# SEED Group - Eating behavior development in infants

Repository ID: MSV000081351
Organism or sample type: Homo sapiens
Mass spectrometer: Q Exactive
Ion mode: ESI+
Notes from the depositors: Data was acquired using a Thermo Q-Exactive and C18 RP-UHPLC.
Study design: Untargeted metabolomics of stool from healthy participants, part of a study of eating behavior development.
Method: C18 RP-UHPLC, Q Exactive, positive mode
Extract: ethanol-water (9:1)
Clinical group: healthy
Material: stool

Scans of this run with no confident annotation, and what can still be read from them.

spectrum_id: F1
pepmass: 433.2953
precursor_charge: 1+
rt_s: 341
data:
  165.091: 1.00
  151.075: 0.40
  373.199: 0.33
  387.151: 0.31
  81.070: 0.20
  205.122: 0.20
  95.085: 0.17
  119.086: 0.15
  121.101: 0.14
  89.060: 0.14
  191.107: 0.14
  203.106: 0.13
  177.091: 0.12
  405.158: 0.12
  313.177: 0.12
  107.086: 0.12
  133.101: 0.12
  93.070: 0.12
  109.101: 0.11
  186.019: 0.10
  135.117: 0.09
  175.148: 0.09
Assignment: Tentative composition C26H41O5+. Estimated probability 0.53.
Assigned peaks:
  81.070: C6H9+
  93.070: C7H9+
  95.085: C7H11+
  107.086: C8H11+
  109.101: C8H13+
  119.086: C9H11+
  135.117: C10H15+
  151.075: C9H11O2+
  165.091: C10H13O2+
  175.148: C13H19+
  177.091: C11H13O2+
  191.107: C12H15O2+
  203.106: C13H15O2+
  205.122: C13H17O2+

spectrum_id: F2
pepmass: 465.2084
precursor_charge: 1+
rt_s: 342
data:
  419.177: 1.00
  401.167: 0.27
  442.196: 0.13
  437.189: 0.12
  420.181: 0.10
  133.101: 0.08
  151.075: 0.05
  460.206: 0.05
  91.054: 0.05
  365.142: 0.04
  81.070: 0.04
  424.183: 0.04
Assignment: By mass alone: 91.054 C7H7+. Tentative formulas, best first: C19H33N2O11+ (76% of fragment height). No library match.

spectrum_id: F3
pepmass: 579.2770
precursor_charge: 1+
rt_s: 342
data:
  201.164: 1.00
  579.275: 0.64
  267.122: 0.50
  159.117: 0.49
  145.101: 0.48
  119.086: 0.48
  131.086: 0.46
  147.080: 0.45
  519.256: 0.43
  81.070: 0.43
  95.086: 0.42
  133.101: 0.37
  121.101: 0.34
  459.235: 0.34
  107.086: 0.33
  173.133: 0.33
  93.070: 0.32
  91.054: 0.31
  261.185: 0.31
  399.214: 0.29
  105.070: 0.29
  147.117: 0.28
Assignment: Tentative composition C28H44NaO11+. Estimated probability 0.59.
Assigned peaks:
  81.070: C6H9+
  91.054: C7H7+
  93.070: C7H9+
  95.086: C7H11+
  105.070: C8H9+
  107.086: C8H11+
  119.086: C9H11+
  131.086: C10H11+
  145.101: C11H13+
  147.080: C10H11O+
  147.117: C11H15+
  159.117: C12H15+
  173.133: C13H17+
  201.164: C15H21+
  261.185: C17H25O2+
  267.122: C14H19O5+
  399.214: C22H32NaO5+
  459.235: C24H36NaO7+
  519.256: C26H40NaO9+ loss of C2H4O2
  579.275: C28H44NaO11+ (precursor)

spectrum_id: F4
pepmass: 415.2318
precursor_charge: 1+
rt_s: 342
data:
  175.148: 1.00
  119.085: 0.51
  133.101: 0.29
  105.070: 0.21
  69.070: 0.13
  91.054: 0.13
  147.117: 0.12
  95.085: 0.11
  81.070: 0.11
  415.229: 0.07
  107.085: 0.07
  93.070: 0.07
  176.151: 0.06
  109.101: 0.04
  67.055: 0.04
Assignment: Likely formula C21H34O8 ([M+H]+, ion C21H35O8+). Estimated probability 0.89.
Possible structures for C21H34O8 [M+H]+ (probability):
  CC(=O)OC(C)C=CC1=C(C)CC(OC2OC(CO)C(O)C(O)C2O)CC1(C)C (in silico) (11%)
  other (89%)
Assigned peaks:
  67.055: C5H7+
  69.070: C5H9+
  81.070: C6H9+
  91.054: C7H7+
  93.070: C7H9+
  95.085: C7H11+
  105.070: C8H9+
  107.085: C8H11+
  109.101: C8H13+
  119.085: C9H11+
  147.117: C11H15+
  175.148: C13H19+
  415.229: C21H35O8+ (precursor)

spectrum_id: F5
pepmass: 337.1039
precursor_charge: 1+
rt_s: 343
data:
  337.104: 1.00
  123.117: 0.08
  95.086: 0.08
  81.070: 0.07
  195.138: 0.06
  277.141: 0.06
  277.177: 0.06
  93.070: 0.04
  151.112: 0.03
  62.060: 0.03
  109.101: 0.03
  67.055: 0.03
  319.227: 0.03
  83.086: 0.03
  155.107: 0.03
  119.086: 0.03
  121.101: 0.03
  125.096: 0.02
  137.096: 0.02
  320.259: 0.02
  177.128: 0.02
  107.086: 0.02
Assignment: The ion is C18H18NaO5+. Another ion of the same compound would help confirm this. Estimated probability 0.97.
Assigned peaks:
  67.055: C5H7+
  81.070: C6H9+
  83.086: C6H11+
  93.070: C7H9+
  95.086: C7H11+
  107.086: C8H11+
  109.101: C8H13+
  119.086: C9H11+
  125.096: C8H13O+
  137.096: C9H13O+
  151.112: C10H15O+
  337.104: C18H18NaO5+ (precursor)

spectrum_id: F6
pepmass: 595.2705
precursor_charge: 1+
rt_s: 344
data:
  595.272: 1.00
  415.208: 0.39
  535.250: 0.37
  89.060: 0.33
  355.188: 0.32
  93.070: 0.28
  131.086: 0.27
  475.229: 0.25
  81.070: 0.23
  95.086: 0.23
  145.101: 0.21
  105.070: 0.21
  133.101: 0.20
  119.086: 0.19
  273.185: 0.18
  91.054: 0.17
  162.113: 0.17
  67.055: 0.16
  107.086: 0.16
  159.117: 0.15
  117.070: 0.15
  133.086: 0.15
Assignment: Losses from the precursor: C2H4O2 to 535.250, C6H12O6 to 415.208. By mass alone: 162.113 C7H16NO3+, 159.117 C12H15+, 145.101 C11H13+, 131.086 C10H11+, 119.086 C9H11+, 117.070 C9H9+, 107.086 C8H11+, 105.070 C8H9+, 95.086 C7H11+, 93.070 C7H9+, 91.054 C7H7+, 89.060 C4H9O2+, 81.070 C6H9+, 67.055 C5H7+. Tentative formulas, best first: C25H43N2O14+ (100% of fragment height). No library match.

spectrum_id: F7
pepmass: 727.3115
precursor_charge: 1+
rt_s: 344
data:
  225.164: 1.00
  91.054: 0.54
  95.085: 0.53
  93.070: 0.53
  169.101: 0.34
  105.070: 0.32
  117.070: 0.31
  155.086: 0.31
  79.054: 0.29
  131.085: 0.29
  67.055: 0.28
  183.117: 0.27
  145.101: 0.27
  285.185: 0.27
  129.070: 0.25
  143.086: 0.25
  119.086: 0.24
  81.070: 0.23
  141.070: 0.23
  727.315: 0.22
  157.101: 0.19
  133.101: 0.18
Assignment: By mass alone: 169.101 C13H13+, 157.101 C12H13+, 155.086 C12H11+, 145.101 C11H13+, 143.086 C11H11+, 141.070 C11H9+, 131.085 C10H11+, 129.070 C10H9+, 119.086 C9H11+, 117.070 C9H9+, 105.070 C8H9+, 95.085 C7H11+, 93.070 C7H9+, 91.054 C7H7+, 81.070 C6H9+, 79.054 C6H7+, 67.055 C5H7+. Tentative formulas, best first: C42H47O11+ (100% of fragment height); C30H51N2O18+ (100% of fragment height). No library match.

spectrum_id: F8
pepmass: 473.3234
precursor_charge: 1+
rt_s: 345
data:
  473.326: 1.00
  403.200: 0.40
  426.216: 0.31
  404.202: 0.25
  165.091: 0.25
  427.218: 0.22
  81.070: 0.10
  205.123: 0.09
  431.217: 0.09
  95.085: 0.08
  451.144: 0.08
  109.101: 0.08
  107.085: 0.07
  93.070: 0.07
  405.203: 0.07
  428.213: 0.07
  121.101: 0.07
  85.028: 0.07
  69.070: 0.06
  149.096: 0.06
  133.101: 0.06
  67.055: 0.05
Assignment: The ion is C27H46NaO5+. Another ion of the same compound would help confirm this.

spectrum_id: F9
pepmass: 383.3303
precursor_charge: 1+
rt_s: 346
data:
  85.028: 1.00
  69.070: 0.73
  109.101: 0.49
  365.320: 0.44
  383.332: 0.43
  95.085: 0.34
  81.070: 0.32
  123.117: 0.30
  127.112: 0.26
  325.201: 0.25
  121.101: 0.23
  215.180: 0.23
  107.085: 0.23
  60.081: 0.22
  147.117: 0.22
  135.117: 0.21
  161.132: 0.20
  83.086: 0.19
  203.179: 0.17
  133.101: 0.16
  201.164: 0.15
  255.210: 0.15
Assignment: The ion is C27H43O+. Class: Steroids and steroid derivatives. Estimated probability 1.00.
Assigned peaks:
  69.070: C5H9+
  81.070: C6H9+
  83.086: C6H11+
  95.085: C7H11+
  107.085: C8H11+
  109.101: C8H13+
  123.117: C9H15+
  127.112: C8H15O+
  135.117: C10H15+
  147.117: C11H15+
  161.132: C12H17+
  201.164: C15H21+
  203.179: C15H23+
  215.180: C16H23+
  255.210: C19H27+
  365.320: C27H41+ loss of H2O
  383.332: C27H43O+ (precursor)

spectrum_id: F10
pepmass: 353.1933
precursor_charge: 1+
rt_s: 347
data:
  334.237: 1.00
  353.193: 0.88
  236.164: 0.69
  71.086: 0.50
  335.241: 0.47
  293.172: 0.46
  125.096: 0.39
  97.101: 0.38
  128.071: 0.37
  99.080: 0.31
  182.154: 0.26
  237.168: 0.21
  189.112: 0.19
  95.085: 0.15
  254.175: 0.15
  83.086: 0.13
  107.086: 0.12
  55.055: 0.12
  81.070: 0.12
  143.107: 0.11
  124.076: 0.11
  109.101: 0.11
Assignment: The ion is C17H30NaO6+. This scan alone may not settle the call.

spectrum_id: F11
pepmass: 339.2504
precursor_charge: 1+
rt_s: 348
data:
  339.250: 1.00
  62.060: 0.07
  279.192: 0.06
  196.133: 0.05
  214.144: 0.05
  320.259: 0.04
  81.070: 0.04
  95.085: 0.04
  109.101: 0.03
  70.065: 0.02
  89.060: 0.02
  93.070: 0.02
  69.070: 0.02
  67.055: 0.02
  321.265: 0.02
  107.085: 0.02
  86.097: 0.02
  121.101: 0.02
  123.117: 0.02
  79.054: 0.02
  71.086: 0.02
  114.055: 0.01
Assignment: By mass alone: 123.117 C9H15+, 114.055 C5H8NO2+, 109.101 C8H13+, 107.085 C8H11+, 95.085 C7H11+, 93.070 C7H9+, 89.060 C4H9O2+, 86.097 C5H12N+, 81.070 C6H9+, 79.054 C6H7+, 71.086 C5H11+, 70.065 C4H8N+, 69.070 C5H9+, 67.055 C5H7+, 62.060 C2H8NO+. No formula scored well. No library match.

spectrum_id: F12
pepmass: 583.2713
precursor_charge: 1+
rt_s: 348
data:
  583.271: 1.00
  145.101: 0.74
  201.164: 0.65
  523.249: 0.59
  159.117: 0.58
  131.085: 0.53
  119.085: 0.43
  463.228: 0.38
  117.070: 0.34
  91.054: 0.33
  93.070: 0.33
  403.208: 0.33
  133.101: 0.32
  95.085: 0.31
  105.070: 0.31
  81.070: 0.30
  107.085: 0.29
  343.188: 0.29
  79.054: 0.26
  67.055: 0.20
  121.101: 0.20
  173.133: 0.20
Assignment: Likely formula C27H44O12 ([M+Na]+, ion C27H44NaO12+). Another ion of the same compound would help confirm this. Estimated probability 0.84.
Assigned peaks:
  67.055: C5H7+
  79.054: C6H7+
  81.070: C6H9+
  91.054: C7H7+
  93.070: C7H9+
  95.085: C7H11+
  105.070: C8H9+
  107.085: C8H11+
  117.070: C9H9+
  119.085: C9H11+
  131.085: C10H11+
  145.101: C11H13+
  159.117: C12H15+
  173.133: C13H17+
  201.164: C15H21+
  343.188: C19H28NaO4+
  403.208: C21H32NaO6+
  523.249: C25H40NaO10+ loss of C2H4O2
  583.271: C27H44NaO12+ (precursor)

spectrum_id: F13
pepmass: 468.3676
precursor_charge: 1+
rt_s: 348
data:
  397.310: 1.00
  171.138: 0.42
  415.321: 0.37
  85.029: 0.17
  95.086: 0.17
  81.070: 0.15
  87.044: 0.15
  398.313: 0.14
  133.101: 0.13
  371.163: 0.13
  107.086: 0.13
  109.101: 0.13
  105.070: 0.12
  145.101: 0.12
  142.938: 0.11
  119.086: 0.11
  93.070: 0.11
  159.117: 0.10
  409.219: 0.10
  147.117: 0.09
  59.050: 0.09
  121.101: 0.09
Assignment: [M+NH4]+ of C27H46O5; probably trihydroxycholestanoic acid, CC(CCCC(C)C1CCC2C3C(O)CC4CC(O)CCC4(C)C3CC(O)C12C)C(=O)O or a near isomer. Class: Steroids and steroid derivatives. Estimated probability 0.76.
Possible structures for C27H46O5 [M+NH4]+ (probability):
  trihydroxycholestanoic acid, CC(CCCC(C)C1CCC2C3C(O)CC4CC(O)CCC4(C)C3CC(O)C12C)C(=O)O (11%)
  CCCC1C(O)C2C(CC(O)C3(C)C(C(C)CCC(=O)O)CCC23)C2(C)CCC(O)CC12 (4%)
  CCC1C(O)C2C(CC(O)C3(C)C(C(C)CC(C)C(=O)O)CCC23)C2(C)CCC(O)CC12 (3%)
  other (82%)
Assigned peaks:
  59.050: C3H7O+
  81.070: C6H9+
  85.029: C4H5O2+
  87.044: C4H7O2+
  93.070: C7H9+
  95.086: C7H11+
  105.070: C8H9+
  107.086: C8H11+
  109.101: C8H13+
  119.086: C9H11+
  145.101: C11H13+
  147.117: C11H15+
  159.117: C12H15+
  171.138: C10H19O2+
  397.310: C27H41O2+ loss of H9NO3
  415.321: C27H43O3+ loss of 2 H2O + NH3

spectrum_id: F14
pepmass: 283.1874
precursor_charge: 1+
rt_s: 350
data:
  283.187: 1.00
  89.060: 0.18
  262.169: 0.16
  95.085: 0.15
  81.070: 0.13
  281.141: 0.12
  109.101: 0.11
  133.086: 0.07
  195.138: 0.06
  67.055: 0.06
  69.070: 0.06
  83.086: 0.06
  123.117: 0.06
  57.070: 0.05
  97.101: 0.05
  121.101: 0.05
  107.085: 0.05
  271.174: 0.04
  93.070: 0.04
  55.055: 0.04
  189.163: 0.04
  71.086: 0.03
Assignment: Likely formula C14H28O4 ([M+Na]+, ion C14H28NaO4+). Estimated probability 0.83.
Assigned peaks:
  55.055: C4H7+
  57.070: C4H9+
  67.055: C5H7+
  69.070: C5H9+
  71.086: C5H11+
  81.070: C6H9+
  83.086: C6H11+
  93.070: C7H9+
  95.085: C7H11+
  97.101: C7H13+
  107.085: C8H11+
  109.101: C8H13+
  123.117: C9H15+
  189.163: C14H21+ loss of H7NaO4
  195.138: C12H19O2+ loss of C2H9NaO2
  283.187: C14H28NaO4+ (precursor)

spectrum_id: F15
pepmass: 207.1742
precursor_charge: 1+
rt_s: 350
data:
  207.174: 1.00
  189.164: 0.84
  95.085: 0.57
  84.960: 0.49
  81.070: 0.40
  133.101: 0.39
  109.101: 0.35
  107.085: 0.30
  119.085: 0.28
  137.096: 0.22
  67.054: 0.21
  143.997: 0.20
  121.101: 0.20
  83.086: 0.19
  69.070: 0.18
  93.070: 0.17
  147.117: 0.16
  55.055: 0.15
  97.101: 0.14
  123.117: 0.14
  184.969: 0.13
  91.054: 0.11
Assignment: Likely formula C14H22O ([M+H]+, ion C14H23O+). Estimated probability 0.75.
Assigned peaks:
  55.055: C4H7+
  67.054: C5H7+
  69.070: C5H9+
  81.070: C6H9+
  83.086: C6H11+
  91.054: C7H7+
  93.070: C7H9+
  95.085: C7H11+
  97.101: C7H13+
  107.085: C8H11+
  109.101: C8H13+ loss of C6H10O
  119.085: C9H11+ loss of C5H12O
  123.117: C9H15+ loss of C5H8O
  137.096: C9H13O+ loss of C5H10
  147.117: C11H15+ loss of C3H8O
  189.164: C14H21+ loss of H2O
  207.174: C14H23O+ (precursor)

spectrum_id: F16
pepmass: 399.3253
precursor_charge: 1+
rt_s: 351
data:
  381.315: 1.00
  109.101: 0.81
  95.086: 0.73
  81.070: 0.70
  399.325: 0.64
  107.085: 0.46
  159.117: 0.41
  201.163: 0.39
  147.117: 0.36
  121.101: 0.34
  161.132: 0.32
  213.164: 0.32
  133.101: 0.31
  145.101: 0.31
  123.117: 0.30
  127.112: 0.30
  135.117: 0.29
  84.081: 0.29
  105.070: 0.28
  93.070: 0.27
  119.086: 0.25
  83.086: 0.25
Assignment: Losses from the precursor: H2O to 381.315. By mass alone: 161.132 C12H17+, 159.117 C12H15+, 147.117 C11H15+, 145.101 C11H13+, 135.117 C10H15+, 127.112 C8H15O+, 123.117 C9H15+, 119.086 C9H11+, 109.101 C8H13+, 107.085 C8H11+, 105.070 C8H9+, 95.086 C7H11+, 93.070 C7H9+, 84.081 C5H10N+, 83.086 C6H11+, 81.070 C6H9+. No formula scored well. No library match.

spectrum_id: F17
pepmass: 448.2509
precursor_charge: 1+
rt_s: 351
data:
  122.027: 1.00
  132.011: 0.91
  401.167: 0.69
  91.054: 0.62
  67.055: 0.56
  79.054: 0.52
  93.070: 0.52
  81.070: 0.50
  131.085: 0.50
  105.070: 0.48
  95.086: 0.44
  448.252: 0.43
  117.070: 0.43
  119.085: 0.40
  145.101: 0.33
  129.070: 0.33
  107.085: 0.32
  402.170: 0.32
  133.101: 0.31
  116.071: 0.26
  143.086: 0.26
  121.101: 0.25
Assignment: By mass alone: 145.101 C11H13+, 143.086 C11H11+, 131.085 C10H11+, 129.070 C10H9+, 119.085 C9H11+, 117.070 C9H9+, 116.071 C5H10NO2+, 107.085 C8H11+, 105.070 C8H9+, 95.086 C7H11+, 93.070 C7H9+, 91.054 C7H7+, 81.070 C6H9+, 79.054 C6H7+, 67.055 C5H7+. No formula scored well. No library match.

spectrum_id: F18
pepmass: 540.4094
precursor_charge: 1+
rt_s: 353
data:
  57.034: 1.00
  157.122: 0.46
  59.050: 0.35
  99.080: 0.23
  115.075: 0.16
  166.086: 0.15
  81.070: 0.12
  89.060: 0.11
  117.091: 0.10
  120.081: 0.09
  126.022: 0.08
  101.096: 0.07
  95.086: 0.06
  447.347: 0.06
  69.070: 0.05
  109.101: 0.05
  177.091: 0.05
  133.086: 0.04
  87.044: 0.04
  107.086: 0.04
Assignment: Likely formula C27H54O9 ([M+NH4]+, ion C27H58NO9+). This scan alone may not settle the call. Estimated probability 0.72.
Possible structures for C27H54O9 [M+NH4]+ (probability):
  C=CCOCC(C)OCC(C)OCC(C)OCC(C)OCC(C)OCC(C)OCC(C)OCC(C)O (in silico) (7%)
  C=CCOC(C)COC(C)COC(C)COC(C)COC(C)COC(C)COC(C)COC(C)CO (in silico) (4%)
  other (89%)
Assigned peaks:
  57.034: C3H5O+
  59.050: C3H7O+
  69.070: C5H9+
  81.070: C6H9+
  87.044: C4H7O2+
  89.060: C4H9O2+
  95.086: C7H11+
  99.080: C6H11O+
  101.096: C6H13O+
  107.086: C8H11+
  109.101: C8H13+
  115.075: C6H11O2+
  117.091: C6H13O2+
  157.122: C9H17O2+
  166.086: C9H12NO2+
  177.091: C11H13O2+

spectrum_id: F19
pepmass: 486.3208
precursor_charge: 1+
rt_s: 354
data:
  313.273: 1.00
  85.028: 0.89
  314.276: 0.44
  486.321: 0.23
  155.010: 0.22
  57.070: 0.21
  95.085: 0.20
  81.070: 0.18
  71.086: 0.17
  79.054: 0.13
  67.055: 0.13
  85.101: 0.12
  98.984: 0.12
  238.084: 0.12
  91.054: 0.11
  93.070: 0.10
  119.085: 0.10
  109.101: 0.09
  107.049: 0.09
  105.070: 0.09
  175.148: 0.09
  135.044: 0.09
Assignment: Tentative composition C29H44NO5+. Estimated probability 0.89.
Assigned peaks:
  57.070: C4H9+
  67.055: C5H7+
  71.086: C5H11+
  79.054: C6H7+
  81.070: C6H9+
  85.028: C4H5O2+
  85.101: C6H13+
  91.054: C7H7+
  93.070: C7H9+
  95.085: C7H11+
  105.070: C8H9+
  107.049: C7H7O+
  109.101: C8H13+
  119.085: C9H11+
  135.044: C8H7O2+
  175.148: C13H19+
  238.084: C12H14O5+•
  313.273: C19H37O3+
  486.321: C29H44NO5+ (precursor)

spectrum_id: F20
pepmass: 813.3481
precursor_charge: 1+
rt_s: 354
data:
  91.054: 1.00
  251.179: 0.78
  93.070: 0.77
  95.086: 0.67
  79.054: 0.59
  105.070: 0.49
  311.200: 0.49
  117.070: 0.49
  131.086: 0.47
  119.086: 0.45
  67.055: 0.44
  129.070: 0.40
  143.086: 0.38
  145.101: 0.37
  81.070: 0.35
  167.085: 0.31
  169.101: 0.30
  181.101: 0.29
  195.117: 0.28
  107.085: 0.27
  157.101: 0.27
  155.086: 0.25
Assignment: By mass alone: 169.101 C13H13+, 157.101 C12H13+, 155.086 C12H11+, 145.101 C11H13+, 143.086 C11H11+, 131.086 C10H11+, 129.070 C10H9+, 119.086 C9H11+, 117.070 C9H9+, 107.085 C8H11+, 105.070 C8H9+, 95.086 C7H11+, 93.070 C7H9+, 91.054 C7H7+, 81.070 C6H9+, 79.054 C6H7+, 67.055 C5H7+. No formula scored well. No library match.

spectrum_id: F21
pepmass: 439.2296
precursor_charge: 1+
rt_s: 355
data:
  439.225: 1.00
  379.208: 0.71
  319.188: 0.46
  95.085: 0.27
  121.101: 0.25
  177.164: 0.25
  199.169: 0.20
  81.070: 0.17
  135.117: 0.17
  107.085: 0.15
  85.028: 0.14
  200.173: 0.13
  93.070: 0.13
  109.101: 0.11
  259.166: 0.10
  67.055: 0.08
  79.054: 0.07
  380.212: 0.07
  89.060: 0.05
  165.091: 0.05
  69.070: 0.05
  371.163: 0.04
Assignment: Losses from the precursor: C2H4O2 to 379.208, C6H12O6 to 259.166. By mass alone: 135.117 C10H15+, 109.101 C8H13+, 107.085 C8H11+, 95.085 C7H11+, 93.070 C7H9+, 89.060 C4H9O2+, 85.028 C4H5O2+, 81.070 C6H9+, 79.054 C6H7+, 69.070 C5H9+, 67.055 C5H7+. Tentative formulas, best first: C21H36NaO8+ (92% of fragment height). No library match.

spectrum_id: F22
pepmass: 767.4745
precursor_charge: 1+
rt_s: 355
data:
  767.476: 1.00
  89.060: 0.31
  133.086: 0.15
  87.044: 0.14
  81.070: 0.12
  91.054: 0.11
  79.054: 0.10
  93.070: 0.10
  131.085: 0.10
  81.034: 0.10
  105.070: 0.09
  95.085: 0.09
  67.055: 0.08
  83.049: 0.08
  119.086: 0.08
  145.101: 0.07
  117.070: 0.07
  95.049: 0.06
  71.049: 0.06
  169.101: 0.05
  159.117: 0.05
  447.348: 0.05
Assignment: Likely formula C36H72O15 ([M+Na]+, ion C36H72NaO15+). This scan alone may not settle the call. Estimated probability 0.75.
Possible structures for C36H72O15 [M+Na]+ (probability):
  CCCCCCCCCC(=O)OCCOCCOCCOCCOCCOCCOCCOCCOCCOCCOCCOCCOCCO (38%)
  other (62%)
Assigned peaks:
  67.055: C5H7+
  71.049: C4H7O+
  79.054: C6H7+
  81.034: C5H5O+
  81.070: C6H9+
  83.049: C5H7O+
  87.044: C4H7O2+
  89.060: C4H9O2+
  91.054: C7H7+
  93.070: C7H9+
  95.049: C6H7O+
  95.085: C7H11+
  105.070: C8H9+
  117.070: C9H9+
  119.086: C9H11+
  131.085: C10H11+
  145.101: C11H13+
  159.117: C12H15+
  169.101: C13H13+
  767.476: C36H72NaO15+ (precursor)
